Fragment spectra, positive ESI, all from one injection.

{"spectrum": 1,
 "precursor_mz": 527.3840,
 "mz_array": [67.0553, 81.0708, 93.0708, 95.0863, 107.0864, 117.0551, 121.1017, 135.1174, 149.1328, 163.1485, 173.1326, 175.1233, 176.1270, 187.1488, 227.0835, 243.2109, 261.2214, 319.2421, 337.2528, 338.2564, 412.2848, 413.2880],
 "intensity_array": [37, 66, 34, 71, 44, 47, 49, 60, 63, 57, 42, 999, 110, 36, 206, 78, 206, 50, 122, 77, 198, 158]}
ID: By mass alone: 163.1485 C12H19+, 149.1328 C11H17+, 135.1174 C10H15+, 95.0863 C7H11+, 81.0708 C6H9+. Ranked ion formulas (unconfirmed): C32H51N2O4+, score 0.45. RT 565 s.

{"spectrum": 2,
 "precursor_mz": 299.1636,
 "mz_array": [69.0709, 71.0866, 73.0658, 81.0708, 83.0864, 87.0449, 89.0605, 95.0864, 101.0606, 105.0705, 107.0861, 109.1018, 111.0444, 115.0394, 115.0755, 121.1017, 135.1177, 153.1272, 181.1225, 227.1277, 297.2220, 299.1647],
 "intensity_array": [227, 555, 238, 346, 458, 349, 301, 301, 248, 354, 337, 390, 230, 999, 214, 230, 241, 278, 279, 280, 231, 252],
 "assignment": ["C5H9+", "C5H11+", "C4H9O+", "C6H9+", "C6H11+", "C4H7O2+", "", "C7H11+", "C5H9O2+ (C14H14O lost)", "C8H9+ (C11H14O3 lost)", "C8H11+ (C11H12O3 lost)", "C8H13+ (C11H10O3 lost)", "C6H7O2+ (C13H16O lost)", "C5H7O3+ (C14H16 lost)", "C6H11O2+ (C13H12O lost)", "C9H13+ (C10H10O3 lost)", "C10H15+ (C9H8O3 lost)", "C10H17O+ (C9H6O2 lost)", "C11H17O2+ (C8H6O lost)", "", "", "C19H23O3+ (precursor)"]}
ID: Tentative composition C19H23O3+. Estimated probability 0.81. RT 568 s.

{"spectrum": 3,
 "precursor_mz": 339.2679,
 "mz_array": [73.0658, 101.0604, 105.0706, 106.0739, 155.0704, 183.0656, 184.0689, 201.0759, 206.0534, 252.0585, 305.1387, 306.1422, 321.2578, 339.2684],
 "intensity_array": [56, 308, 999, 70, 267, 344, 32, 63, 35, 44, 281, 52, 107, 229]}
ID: Tentative composition C24H35O+. Possibly formed in the source. RT 569 s.

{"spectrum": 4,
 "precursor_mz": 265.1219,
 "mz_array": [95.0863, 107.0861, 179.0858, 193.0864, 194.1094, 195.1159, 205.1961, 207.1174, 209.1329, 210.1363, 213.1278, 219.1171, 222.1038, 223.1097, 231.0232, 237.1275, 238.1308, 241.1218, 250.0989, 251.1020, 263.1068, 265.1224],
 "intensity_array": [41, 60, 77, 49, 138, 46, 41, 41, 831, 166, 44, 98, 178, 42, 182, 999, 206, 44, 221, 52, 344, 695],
 "assignment": ["C7H11+ (C11H6O2 lost)", "C8H11+ (C10H6O2 lost)", "C14H11+ (C4H6O2 lost)", "", "C15H14+•", "", "", "C16H15+ (C2H2O2 lost)", "C16H17+ (C2O2 lost)", "", "", "C17H15+ (CH2O2 lost)", "C16H14O+•", "", "", "C17H17O+ (CO lost)", "", "", "C17H14O2+•", "", "", "C18H17O2+ (precursor)"]}
ID: Ion C18H17O2+, likely [M+H]+ of C18H16O2; structure open. Estimated probability 0.85. RT 574 s.

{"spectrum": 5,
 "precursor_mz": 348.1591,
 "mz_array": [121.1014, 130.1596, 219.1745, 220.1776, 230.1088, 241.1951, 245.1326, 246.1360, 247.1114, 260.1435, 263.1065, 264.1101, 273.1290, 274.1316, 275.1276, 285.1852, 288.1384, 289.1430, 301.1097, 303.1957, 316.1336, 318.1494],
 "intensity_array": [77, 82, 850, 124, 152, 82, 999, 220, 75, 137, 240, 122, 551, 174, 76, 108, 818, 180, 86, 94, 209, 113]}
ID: Neutral losses: CH2O to 318.1494, CH4O to 316.1336, C2H4O2 to 288.1384, C2H5NO2 to 273.1290. By mass alone: 130.1596 C8H20N+, 121.1014 C9H13+. RT 575 s.

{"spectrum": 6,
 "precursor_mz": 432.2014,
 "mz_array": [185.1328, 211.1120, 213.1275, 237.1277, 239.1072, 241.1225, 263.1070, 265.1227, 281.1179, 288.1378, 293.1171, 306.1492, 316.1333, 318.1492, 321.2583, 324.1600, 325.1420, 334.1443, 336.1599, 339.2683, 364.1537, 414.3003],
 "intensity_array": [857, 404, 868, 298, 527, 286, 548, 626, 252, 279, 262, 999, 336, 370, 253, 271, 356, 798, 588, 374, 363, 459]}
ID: Likely calcium adduct ion: CaC17H34N3O7+. Estimated probability 0.72. RT 575 s.

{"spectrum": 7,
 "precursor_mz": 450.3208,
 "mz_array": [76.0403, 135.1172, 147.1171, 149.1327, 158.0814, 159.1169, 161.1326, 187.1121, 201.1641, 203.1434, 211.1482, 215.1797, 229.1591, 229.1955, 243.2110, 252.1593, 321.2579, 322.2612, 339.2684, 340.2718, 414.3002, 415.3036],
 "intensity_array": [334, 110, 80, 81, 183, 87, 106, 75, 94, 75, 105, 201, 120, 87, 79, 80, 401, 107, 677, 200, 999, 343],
 "assignment": ["C2H6NO2+", "C10H15+", "C11H15+", "C11H17+", "C7H12NO3+ (piece *C(C)CCC(=O)NCC(=O)O)", "C12H15+", "C12H17+", "C13H15O+", "C15H21+", "C14H19O+", "C16H19+", "C16H23+", "C16H21O+", "C17H25+", "C18H27+", "C14H22NO3+ (C12H22O2 lost)", "C24H33+ (C2H11NO5 lost)", "", "C24H35O+ (C2H9NO4 lost)", "", "C26H40NO3+ (2 H2O lost)", ""]}
ID: Likely Glycoursodeoxycholic acid, CC(CCC(=O)NCC(=O)O)C1CCC2C3C(O)CC4CC(O)CCC4(C)C3CCC12C (C26H43NO5, [M+H]+). Estimated probability 0.81. RT 566 s.
Structure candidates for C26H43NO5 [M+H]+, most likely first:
- Glycoursodeoxycholic acid, CC(CCC(=O)NCC(=O)O)C1CCC2C3C(O)CC4CC(O)CCC4(C)C3CCC12C (0.81)
- glycodeoxycholic acid, CC(CCC(=O)NCC(=O)O)C1CCC2C3CCC4CC(O)CCC4(C)C3CC(O)C12C (0.03)
- something else (0.16)

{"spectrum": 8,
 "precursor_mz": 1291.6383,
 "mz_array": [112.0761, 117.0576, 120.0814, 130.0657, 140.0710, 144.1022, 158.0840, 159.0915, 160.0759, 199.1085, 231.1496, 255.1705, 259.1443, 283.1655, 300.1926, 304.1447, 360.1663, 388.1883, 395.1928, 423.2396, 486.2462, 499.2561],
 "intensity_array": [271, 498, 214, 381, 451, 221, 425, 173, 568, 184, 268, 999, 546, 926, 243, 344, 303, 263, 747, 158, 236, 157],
 "assignment": ["C6H10NO+", "C8H7N+•", "C8H10N+", "C9H8N+", "C7H10NO2+", "C7H14NO2+", "C10H10N2+•", "C10H11N2+", "C10H10NO+", "C9H15N2O3+", "C14H19N2O+", "C13H23N2O3+", "C15H19N2O2+", "C14H23N2O4+", "", "C19H18N3O+", "", "", "", "", "", ""]}
ID: Ion C70H87N10O14+, likely [2M+H]+ of C35H43N5O7; structure open. Another ion of the same compound would help confirm this. Estimated probability 0.72. RT 569 s.

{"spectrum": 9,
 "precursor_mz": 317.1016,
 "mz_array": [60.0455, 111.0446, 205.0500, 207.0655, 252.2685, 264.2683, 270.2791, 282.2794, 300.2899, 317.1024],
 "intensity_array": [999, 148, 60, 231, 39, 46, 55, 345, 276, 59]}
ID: Ion C17H17O6+, likely [M+H]+ of C17H16O6; structure open. Some main peaks are unassigned, so the spectrum may be mixed. RT 570 s.

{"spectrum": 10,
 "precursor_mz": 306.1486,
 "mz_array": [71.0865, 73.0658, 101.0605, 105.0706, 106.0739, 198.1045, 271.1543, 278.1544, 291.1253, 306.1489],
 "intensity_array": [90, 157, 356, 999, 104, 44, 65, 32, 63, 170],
 "assignment": ["C5H11+", "C4H9O+", "C5H9O2+", "C8H9+", "", "", "", "", "", "C20H20NO2+ (precursor)"]}
ID: Tentative composition C20H20NO2+. Estimated probability 0.51. RT 574 s.

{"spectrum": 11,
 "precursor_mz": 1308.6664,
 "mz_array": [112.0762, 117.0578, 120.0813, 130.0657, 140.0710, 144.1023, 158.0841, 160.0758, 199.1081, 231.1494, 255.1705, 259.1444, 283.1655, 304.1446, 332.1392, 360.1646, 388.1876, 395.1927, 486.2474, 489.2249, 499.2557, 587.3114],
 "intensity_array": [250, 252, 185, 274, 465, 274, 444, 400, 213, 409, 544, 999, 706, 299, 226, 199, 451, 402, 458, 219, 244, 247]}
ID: By mass alone: 130.0657 C9H8N+, 120.0813 C8H10N+. RT 568 s.

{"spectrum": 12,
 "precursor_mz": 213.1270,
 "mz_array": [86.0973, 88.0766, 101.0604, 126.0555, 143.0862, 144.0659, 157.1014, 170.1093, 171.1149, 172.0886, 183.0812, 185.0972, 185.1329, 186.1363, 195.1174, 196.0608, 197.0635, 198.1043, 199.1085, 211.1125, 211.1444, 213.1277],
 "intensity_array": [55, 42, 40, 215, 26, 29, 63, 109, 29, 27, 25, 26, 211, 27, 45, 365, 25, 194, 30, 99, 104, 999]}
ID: Neutral losses: H2O to 195.1174, CO to 185.1329. By mass alone: 157.1014 C12H13+, 143.0862 C11H11+. RT 575 s.

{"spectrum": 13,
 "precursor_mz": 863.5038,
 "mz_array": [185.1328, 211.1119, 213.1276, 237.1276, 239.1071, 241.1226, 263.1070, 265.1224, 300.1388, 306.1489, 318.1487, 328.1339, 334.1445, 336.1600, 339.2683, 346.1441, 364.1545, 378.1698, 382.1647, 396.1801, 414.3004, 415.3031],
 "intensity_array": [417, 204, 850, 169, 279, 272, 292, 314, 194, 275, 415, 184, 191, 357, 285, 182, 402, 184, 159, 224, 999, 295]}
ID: Unknown. RT 573 s.

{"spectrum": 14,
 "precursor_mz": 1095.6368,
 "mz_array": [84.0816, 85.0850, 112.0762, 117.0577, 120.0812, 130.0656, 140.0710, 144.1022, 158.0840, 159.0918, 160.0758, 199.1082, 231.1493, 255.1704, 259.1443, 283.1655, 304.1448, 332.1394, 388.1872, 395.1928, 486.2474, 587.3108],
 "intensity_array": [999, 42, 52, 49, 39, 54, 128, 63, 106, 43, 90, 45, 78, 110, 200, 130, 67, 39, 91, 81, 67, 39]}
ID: By mass alone: 130.0656 C9H8N+, 84.0816 C5H10N+. RT 568 s.

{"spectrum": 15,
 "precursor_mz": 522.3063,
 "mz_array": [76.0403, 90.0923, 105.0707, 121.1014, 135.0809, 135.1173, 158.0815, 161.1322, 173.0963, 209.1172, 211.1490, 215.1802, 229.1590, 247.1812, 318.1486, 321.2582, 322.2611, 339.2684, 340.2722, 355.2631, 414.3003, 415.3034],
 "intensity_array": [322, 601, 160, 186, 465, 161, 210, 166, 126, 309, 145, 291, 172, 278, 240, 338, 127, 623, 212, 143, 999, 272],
 "assignment": ["C2H6NO2+", "C4H12NO+", "C8H9+", "C9H13+", "C9H11O+", "C10H15+", "C7H12NO3+", "C12H17+", "C12H13O+", "C12H17O3+", "C16H19+", "C16H23+", "C16H21O+", "", "C18H22O5+•", "C24H33+", "", "C24H35O+ (C4H9NO7 lost)", "", "C24H35O2+ (C4H9NO6 lost)", "C26H40NO3+ (C2H4O5 lost)", ""]}
ID: Ion C28H44NO8+, likely [M+H]+ of C28H43NO8; structure open. Estimated probability 0.84. RT 561 s.
Structure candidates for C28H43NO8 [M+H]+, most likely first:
- CC(CCC(=O)NCC(=O)O)C1CCC2C3CCC4CC(OC(=O)C(=O)O)CCC4(C)C3CC(O)C12C (in silico) (0.10)
- something else (0.90)

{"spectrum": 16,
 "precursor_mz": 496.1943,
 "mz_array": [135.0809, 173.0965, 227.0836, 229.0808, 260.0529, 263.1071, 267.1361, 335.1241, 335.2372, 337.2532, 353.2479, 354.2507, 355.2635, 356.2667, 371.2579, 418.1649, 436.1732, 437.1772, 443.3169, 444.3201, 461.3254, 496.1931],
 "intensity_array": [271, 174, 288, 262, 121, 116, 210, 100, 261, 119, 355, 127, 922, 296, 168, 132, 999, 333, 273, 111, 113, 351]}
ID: Ion C25H31NNaO8+, likely [M+Na]+ of C25H31NO8; structure open. RT 565 s.

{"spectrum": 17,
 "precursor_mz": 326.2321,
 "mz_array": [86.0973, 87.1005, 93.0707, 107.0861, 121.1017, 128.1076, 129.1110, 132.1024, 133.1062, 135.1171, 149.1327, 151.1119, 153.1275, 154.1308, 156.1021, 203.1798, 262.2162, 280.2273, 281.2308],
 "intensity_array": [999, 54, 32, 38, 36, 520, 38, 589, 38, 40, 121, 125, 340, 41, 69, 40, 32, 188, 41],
 "assignment": ["C5H12N+", "", "", "", "", "C7H14NO+ (C11H18O3 lost)", "", "C6H14NO2+ (C12H18O2 lost)", "", "C10H15+ (C8H17NO4 lost)", "C11H17+ (C7H15NO4 lost)", "C10H15O+ (C8H17NO3 lost)", "C10H17O+ (C8H15NO3 lost)", "", "C8H14NO2+ (C10H18O2 lost)", "C15H23+ (C3H9NO4 lost)", "", "C17H30NO2+ (CH2O2 lost)", ""]}
ID: [M+H]+ of C18H31NO4; probably N-<9,10-dihydrojasmonoyl>-(S)-isoleucine, CCCCCC1C(=O)CCC1CC(=O)NC(C(=O)O)C(C)CC or a near isomer. Class: Carboxylic acids and derivatives. Estimated probability 0.71. RT 571 s.
Structure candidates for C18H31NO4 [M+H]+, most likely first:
- N-<9,10-dihydrojasmonoyl>-(S)-isoleucine, CCCCCC1C(=O)CCC1CC(=O)NC(C(=O)O)C(C)CC (0.71)
- something else (0.29)

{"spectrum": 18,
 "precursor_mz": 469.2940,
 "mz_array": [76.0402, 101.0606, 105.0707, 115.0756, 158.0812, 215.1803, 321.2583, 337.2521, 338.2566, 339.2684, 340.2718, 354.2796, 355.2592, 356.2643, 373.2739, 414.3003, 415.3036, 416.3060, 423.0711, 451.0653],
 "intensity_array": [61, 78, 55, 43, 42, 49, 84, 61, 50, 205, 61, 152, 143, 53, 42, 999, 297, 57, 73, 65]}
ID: By mass alone: 105.0707 C8H9+, 101.0606 C5H9O2+, 76.0402 C2H6NO2+. RT 570 s.

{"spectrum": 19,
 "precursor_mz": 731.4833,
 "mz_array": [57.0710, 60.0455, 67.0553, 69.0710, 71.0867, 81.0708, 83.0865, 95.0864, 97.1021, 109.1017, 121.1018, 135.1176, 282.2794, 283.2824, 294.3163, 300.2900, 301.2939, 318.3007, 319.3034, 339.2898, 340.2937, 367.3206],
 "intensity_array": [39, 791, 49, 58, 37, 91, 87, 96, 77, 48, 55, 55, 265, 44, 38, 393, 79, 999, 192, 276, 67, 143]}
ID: By mass alone: 135.1176 C10H15+, 121.1018 C9H13+, 97.1021 C7H13+, 95.0864 C7H11+, 83.0865 C6H11+, 81.0708 C6H9+, 69.0710 C5H9+, 60.0455 C2H6NO+. RT 577 s.

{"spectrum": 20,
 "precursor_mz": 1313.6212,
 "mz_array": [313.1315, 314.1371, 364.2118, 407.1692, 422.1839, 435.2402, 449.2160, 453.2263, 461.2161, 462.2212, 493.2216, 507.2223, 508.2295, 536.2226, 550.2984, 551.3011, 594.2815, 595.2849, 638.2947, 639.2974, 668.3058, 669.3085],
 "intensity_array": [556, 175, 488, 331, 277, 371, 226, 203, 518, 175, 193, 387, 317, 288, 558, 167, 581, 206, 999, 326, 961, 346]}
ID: Ion C70H86N10NaO14+, likely [2M+Na]+ of C35H43N5O7; structure open. Class: Carboxylic acids and derivatives. Another ion of the same compound would help confirm this. Estimated probability 0.80. RT 566 s.

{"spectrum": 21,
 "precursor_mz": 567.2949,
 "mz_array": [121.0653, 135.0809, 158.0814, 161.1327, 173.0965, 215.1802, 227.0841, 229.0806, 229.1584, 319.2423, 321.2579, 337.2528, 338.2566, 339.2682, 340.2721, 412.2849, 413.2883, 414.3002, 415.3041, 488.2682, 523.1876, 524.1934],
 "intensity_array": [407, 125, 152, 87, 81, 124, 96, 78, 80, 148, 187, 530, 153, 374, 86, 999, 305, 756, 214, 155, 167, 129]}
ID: By mass alone: 161.1327 C12H17+. RT 570 s.

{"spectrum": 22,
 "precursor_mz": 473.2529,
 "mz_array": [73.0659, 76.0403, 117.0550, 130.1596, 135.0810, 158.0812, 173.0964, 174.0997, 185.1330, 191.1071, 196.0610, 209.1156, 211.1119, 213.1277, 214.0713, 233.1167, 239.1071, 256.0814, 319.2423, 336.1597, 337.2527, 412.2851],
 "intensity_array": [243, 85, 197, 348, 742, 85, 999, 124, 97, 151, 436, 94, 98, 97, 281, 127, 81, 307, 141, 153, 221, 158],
 "assignment": ["C4H9O+", "", "C5H9O3+", "", "C9H11O+", "", "C12H13O+", "", "C14H17+", "C12H15O2+", "", "", "C15H15O+", "C15H17O+", "", "C14H17O3+", "C16H15O2+", "", "C24H31+ (C3H6O7 lost)", "C18H24O6+•", "C24H33O+ (C3H4O6 lost)", ""]}
ID: Tentative composition C27H37O7+. Class: Benzene and substituted derivatives. Estimated probability 0.89. RT 564 s.

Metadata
Species: Fusarium fujikuroi
Mass spectrometer: Q Exactive
Sample metadata: material: culture extract; treatment: unconditioned medium control; medium: low-nitrogen ICI medium (6 mM NH4NO3)
Project: Fusarium
